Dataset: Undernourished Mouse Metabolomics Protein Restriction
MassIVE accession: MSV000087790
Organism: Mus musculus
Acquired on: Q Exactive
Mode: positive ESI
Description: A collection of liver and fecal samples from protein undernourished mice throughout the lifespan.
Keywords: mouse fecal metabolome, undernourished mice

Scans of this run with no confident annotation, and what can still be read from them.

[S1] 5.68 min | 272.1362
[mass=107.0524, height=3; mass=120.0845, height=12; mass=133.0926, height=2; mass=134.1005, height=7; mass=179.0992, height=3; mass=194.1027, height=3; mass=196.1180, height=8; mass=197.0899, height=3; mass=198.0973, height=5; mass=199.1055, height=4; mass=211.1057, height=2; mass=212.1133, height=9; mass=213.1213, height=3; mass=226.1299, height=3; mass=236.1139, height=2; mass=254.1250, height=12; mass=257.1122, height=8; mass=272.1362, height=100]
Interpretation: Neutral losses: H2O to 254.1250, 2 H2O to 236.1139, CH2O2 to 226.1299. No formula scored well. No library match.

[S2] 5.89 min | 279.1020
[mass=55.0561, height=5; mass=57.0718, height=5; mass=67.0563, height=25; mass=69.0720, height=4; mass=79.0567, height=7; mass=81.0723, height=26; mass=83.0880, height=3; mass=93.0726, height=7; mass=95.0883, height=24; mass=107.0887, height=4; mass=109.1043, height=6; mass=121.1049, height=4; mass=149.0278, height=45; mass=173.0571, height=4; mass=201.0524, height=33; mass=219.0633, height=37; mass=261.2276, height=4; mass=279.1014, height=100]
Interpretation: Ion formula probably C10H19N2O5S+. The call may need more than this one scan.

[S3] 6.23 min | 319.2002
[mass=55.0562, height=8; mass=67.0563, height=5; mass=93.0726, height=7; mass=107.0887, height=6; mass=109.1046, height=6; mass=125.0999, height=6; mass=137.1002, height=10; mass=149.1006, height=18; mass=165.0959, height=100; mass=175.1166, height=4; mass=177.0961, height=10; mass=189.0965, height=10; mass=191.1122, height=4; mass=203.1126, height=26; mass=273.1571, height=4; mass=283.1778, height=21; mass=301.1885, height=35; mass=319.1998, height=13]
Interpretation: Neutral losses: H2O to 301.1885, 2 H2O to 283.1778. No formula scored well. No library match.

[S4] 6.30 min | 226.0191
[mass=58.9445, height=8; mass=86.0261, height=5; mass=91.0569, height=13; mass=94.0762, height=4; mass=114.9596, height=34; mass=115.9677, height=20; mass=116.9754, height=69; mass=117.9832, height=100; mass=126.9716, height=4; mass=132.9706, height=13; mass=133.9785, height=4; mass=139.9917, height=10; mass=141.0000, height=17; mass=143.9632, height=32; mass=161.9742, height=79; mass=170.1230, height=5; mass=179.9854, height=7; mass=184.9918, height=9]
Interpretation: Likely inorganic or metal-containing ion. Confidence 0.80.

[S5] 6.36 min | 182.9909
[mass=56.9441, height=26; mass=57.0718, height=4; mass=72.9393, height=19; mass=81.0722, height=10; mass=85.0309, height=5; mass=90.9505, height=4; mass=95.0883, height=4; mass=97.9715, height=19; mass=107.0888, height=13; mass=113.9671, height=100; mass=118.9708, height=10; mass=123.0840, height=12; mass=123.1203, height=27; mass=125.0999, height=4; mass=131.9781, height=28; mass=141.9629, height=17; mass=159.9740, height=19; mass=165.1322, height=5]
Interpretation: Likely inorganic or metal-containing ion. Confidence 0.80.

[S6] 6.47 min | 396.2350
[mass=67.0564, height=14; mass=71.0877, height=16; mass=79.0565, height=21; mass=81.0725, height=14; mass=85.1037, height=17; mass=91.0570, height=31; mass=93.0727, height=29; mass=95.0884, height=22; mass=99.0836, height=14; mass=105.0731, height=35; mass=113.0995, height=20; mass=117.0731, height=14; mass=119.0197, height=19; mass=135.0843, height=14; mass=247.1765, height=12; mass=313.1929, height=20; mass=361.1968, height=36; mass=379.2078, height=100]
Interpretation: Neutral losses: NH3 to 379.2078, H2O + NH3 to 361.1968. No formula scored well. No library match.

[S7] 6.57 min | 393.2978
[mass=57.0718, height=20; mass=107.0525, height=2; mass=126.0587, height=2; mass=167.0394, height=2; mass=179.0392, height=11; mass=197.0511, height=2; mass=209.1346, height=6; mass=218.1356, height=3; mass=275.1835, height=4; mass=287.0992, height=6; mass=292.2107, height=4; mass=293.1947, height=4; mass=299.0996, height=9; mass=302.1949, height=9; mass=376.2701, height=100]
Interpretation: Neutral losses: NH3 to 376.2701. Tentative formulas, best first: C19H41N2O6+ (29% of fragment height). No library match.

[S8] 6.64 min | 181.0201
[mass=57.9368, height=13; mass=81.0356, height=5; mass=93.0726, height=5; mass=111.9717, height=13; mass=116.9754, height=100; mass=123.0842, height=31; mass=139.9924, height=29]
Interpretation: Likely inorganic or metal-containing ion. Confidence 0.80.

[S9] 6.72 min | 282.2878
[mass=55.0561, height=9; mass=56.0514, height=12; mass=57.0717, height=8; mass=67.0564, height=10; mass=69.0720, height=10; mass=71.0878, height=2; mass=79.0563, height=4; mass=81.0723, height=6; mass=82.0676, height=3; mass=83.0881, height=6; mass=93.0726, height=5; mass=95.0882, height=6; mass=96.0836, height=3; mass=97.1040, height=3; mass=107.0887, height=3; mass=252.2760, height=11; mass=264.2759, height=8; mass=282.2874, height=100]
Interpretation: Neutral losses: H2O to 264.2759, CH2O to 252.2760. No formula scored well. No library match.

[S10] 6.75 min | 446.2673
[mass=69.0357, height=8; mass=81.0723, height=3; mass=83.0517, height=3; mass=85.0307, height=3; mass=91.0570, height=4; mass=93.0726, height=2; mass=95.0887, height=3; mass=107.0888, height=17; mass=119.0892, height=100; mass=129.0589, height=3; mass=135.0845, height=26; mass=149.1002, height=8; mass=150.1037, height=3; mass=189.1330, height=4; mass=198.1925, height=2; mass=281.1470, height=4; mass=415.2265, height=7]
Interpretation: Ion formula probably C24H41KNO4+. Another ion of the same compound would help confirm this. Some main peaks are unassigned, so the spectrum may be mixed.

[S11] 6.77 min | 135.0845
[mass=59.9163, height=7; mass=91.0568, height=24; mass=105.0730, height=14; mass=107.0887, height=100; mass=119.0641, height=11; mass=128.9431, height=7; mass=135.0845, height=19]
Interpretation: Neutral losses: CO to 107.0887, CH2O to 105.0730. No formula scored well. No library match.

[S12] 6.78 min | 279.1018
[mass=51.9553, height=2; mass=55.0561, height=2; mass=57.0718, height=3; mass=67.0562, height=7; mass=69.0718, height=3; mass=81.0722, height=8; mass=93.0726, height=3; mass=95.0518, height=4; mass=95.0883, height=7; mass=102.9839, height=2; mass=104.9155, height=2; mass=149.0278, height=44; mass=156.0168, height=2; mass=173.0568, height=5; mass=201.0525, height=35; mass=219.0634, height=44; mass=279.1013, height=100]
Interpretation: Ion formula probably C10H19N2O5S+. The call may need more than this one scan.

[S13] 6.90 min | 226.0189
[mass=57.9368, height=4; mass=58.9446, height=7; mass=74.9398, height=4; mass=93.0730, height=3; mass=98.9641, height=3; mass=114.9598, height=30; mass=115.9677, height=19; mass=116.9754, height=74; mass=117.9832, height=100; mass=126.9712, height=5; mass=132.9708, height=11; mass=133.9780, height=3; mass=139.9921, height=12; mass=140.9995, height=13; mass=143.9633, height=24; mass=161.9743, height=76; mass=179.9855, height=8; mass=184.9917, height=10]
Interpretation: Likely inorganic or metal-containing ion. Confidence 0.80.

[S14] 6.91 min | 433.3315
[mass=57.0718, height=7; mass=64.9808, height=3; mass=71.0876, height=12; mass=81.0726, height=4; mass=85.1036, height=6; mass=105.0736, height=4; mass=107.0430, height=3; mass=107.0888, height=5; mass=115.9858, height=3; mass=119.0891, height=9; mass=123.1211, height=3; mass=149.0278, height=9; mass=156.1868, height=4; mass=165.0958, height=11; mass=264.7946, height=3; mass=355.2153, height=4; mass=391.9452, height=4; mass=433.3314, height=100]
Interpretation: Ion formula probably C27H45O4+.

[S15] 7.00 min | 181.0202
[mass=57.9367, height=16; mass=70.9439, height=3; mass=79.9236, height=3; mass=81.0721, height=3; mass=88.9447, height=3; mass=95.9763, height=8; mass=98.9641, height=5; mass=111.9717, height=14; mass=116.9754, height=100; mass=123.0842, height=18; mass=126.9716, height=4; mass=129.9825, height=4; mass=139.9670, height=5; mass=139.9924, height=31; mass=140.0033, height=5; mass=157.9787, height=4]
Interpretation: Likely inorganic or metal-containing ion. Confidence 0.80.

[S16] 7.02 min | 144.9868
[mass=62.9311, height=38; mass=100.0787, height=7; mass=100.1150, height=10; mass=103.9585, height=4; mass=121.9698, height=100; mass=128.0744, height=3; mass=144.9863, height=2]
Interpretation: Likely inorganic or metal-containing ion. Confidence 0.80.

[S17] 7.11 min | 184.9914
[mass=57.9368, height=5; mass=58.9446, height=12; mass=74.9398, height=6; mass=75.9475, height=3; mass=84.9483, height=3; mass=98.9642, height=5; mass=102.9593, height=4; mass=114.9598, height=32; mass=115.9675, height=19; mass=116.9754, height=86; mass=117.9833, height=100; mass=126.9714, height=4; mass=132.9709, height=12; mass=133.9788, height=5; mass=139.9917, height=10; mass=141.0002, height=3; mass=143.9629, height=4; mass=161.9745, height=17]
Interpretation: Likely inorganic or metal-containing ion. Confidence 0.80.

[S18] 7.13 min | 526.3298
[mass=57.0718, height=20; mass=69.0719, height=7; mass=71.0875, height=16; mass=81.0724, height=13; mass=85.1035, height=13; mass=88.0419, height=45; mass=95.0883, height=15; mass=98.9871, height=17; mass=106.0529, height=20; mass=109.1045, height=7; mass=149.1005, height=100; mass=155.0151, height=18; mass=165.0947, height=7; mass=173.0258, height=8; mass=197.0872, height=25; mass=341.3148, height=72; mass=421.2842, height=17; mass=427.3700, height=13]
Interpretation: Ion formula probably C28H49NO6P+. Another ion of the same compound would help confirm this.

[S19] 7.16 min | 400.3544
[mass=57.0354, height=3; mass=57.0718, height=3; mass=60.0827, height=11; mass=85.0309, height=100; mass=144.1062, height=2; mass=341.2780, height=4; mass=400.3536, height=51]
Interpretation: Ion formula probably C25H47NNaO+. Another ion of the same compound would help confirm this. Some main peaks are unassigned, so the spectrum may be mixed.

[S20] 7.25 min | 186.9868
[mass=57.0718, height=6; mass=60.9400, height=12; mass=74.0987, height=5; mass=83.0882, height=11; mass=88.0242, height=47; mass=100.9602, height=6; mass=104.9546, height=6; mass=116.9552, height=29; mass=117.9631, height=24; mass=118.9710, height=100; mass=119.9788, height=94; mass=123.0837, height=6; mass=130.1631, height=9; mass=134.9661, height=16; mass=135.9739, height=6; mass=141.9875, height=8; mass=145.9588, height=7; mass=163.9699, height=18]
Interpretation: Likely inorganic or metal-containing ion. Confidence 0.80.

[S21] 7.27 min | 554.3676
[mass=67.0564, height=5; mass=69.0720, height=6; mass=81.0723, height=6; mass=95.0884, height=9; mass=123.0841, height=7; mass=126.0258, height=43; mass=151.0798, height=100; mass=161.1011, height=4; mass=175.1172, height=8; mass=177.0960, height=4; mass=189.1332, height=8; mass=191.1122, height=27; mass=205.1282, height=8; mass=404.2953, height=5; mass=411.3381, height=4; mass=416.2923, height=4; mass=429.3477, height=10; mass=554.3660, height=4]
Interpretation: Ion formula probably C28H53NNaO8+. Another ion of the same compound would help confirm this.

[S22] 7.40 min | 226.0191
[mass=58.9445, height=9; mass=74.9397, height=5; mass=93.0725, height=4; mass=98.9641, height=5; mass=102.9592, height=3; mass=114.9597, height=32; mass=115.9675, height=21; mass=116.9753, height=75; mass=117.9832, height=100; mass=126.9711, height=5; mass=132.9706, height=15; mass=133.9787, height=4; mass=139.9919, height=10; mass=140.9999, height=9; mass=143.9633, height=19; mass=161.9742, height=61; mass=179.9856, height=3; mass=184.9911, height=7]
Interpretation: Likely inorganic or metal-containing ion. Confidence 0.80.

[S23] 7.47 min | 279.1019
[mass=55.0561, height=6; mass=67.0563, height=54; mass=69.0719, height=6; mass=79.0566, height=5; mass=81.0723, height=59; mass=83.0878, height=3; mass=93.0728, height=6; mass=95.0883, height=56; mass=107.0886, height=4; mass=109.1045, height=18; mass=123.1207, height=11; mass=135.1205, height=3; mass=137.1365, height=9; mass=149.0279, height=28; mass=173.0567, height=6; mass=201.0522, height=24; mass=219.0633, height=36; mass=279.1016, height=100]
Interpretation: Ion formula probably C18H15O3+. A better scan would help confirm this. Some main peaks are unassigned, so the spectrum may be mixed.

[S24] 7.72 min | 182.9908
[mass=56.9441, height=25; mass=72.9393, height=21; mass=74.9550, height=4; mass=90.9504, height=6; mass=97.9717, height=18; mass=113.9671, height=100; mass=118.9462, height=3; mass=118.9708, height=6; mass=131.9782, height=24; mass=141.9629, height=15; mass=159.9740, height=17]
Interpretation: Likely inorganic or metal-containing ion. Confidence 0.80.

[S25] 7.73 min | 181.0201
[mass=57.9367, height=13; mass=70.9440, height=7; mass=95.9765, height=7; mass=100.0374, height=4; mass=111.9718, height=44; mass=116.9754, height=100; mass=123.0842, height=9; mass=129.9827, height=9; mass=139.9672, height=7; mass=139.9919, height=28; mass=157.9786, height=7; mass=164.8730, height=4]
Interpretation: Likely inorganic or metal-containing ion. Confidence 0.80.
